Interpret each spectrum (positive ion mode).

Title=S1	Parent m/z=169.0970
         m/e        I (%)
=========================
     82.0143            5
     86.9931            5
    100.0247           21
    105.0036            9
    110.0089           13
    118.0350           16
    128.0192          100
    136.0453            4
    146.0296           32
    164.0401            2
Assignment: Ion formula probably C8H13N2O2+. Some main peaks are unassigned, so the spectrum may be mixed. It comes off at 0.5 min.

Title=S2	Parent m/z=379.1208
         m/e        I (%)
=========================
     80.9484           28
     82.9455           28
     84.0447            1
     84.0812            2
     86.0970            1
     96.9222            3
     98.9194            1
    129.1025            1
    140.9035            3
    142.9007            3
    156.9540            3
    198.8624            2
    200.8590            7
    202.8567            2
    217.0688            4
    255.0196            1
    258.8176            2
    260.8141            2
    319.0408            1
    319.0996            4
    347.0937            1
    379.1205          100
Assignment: Ion formula probably C13H24NaO11+. This scan alone may not settle the call. It comes off at 0.7 min.

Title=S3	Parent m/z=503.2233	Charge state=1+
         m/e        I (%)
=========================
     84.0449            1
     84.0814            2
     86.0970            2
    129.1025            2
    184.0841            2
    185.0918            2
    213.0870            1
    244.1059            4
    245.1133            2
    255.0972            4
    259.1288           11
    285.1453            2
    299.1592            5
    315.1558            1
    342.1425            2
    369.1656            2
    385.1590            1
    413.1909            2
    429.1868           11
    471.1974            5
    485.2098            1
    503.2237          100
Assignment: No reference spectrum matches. Formula candidates: C22H35N2O11+ (87% of fragment height). Assuming C22H35N2O11+: assigned ions: 471.1974 C21H31N2O10+, 429.1868 C19H29N2O9+, 413.1909 C19H29N2O8+, 369.1656 C17H25N2O7+, 315.1558 C14H23N2O6+, 285.1453 C13H21N2O5+, 259.1288 C11H19N2O5+, 255.0972 C11H15N2O5+, 245.1133 C10H17N2O5+, 213.0870 C9H13N2O4+, 185.0918 C8H13N2O3+, 129.1025 C6H13N2O+, 86.0970 C5H12N+, 84.0814 C5H10N+, 84.0449 C4H6NO+. Neutral losses: CH4O to 471.1974. It comes off at 1.4 min.

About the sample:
Source given for the study: environmental samples
Acquired on: Q Exactive
Material: seawater dissolved organic matter
Extract: PPL solid-phase extraction
Study: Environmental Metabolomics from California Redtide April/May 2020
